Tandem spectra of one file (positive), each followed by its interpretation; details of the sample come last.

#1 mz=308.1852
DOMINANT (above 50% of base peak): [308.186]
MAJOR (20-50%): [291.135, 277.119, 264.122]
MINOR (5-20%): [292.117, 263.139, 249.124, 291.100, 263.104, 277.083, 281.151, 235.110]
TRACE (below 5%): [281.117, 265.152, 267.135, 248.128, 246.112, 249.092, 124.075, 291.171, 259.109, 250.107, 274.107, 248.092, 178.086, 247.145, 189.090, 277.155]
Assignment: Likely metal adduct ion. (p = 0.80). Retention 188 s.

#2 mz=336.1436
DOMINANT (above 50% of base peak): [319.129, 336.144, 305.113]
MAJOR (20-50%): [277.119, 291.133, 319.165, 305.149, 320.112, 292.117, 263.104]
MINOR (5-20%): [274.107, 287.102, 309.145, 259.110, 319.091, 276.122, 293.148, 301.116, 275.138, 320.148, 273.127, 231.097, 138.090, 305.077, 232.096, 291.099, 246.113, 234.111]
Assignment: Likely metal adduct ion. (p = 0.50). Retention 190 s.

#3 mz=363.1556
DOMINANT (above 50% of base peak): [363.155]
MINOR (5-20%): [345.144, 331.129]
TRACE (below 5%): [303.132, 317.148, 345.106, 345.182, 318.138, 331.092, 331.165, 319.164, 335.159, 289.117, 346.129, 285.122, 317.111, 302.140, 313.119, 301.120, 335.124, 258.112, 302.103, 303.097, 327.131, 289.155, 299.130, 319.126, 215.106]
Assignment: Losses from the precursor: H2O to 345.144, CO to 335.159, CH4O to 331.129, CO2 to 319.164. Best ion formula, uncertain: C19H19N6O2+. A better scan would help confirm this. Retention 192 s.

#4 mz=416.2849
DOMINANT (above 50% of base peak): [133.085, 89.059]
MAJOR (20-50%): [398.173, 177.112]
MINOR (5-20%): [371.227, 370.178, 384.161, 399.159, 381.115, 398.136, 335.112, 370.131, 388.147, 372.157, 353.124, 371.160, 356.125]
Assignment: Losses from the precursor: C2H7N to 371.227. Best ion formula, uncertain: C18H42NO9+. (p = 0.70). Retention 195 s.
Candidates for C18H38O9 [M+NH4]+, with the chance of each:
  3,6,9,12,15,18,21,24-octaoxahexacosan-1-ol, CCOCCOCCOCCOCCOCCOCCOCCOCCO: 30%
  something else: 70%

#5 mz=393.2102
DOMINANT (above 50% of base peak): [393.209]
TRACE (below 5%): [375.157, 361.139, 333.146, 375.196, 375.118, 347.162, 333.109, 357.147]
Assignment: Best ion formula, uncertain: C16H34NaO9+. This ion alone may not settle the call. Retention 195 s.

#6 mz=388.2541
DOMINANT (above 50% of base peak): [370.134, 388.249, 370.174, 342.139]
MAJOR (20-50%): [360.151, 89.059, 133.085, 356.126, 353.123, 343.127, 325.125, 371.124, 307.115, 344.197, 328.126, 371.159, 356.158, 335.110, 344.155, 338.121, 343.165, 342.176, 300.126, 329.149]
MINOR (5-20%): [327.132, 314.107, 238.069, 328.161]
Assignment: Best ion formula, uncertain: C16H38NO9+. A better scan would help confirm this. Retention 196 s.

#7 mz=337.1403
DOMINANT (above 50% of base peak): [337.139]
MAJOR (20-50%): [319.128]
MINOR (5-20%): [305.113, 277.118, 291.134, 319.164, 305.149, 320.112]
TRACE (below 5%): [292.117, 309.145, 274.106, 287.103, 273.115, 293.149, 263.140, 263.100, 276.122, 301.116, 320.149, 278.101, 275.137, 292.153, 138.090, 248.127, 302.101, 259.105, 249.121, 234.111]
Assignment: Losses from the precursor: CO to 309.145, CH4O to 305.113, CH2O2 to 291.134, C2H4O2 to 277.118. Fragments: 319.128 C16H19N2O5+, 305.113 C15H17N2O5+. Best ion formula, uncertain: C16H21N2O6+. (p = 0.81). Retention 197 s.

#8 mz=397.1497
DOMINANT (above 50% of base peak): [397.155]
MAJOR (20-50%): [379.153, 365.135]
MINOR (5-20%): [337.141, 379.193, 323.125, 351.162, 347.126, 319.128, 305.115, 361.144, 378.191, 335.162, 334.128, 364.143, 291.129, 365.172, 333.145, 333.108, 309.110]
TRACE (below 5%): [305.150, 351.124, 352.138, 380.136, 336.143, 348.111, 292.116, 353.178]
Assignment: Likely metal adduct ion. (p = 0.71). Retention 204 s.

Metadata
Source given for the study: environmental samples
MS platform: Q Exactive
Run details: material: deep seawater dissolved organic matter; setting: California Current Ecosystem, deep water (>500 m)
Study: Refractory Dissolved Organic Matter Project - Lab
